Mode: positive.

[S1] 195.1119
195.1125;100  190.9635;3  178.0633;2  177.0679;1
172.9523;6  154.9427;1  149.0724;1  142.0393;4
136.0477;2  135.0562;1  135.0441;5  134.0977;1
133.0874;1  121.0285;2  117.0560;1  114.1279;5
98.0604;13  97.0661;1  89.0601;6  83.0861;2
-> Best ion formula, uncertain: C10H15N2O2+. This spectrum alone may not be enough to confirm it. Estimated probability 0.53. RT 54 s.
Assigned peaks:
195.1125 C10H15N2O2+ (precursor)
149.0724 C8H9N2O+ (loss of C2H6O)
135.0562 C7H7N2O+ (loss of C3H8O)
135.0441 C8H7O2+ (loss of C2H8N2)
134.0977 C9H12N+ (loss of CH3NO2)
121.0285 C7H5O2+ (loss of C3H10N2)
98.0604 C5H8NO+ (loss of C5H7NO)
97.0661 C6H9O+ (loss of C4H6N2O)
83.0861 C6H11+

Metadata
Source: Homo sapiens
Acquired on: Q Exactive
Study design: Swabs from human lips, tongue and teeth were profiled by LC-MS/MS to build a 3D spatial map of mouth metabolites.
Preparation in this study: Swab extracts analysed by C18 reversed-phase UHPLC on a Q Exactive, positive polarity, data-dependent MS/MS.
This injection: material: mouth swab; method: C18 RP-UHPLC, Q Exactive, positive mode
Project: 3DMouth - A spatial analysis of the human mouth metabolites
Tags: Human, Swab, Mouth, Teeth
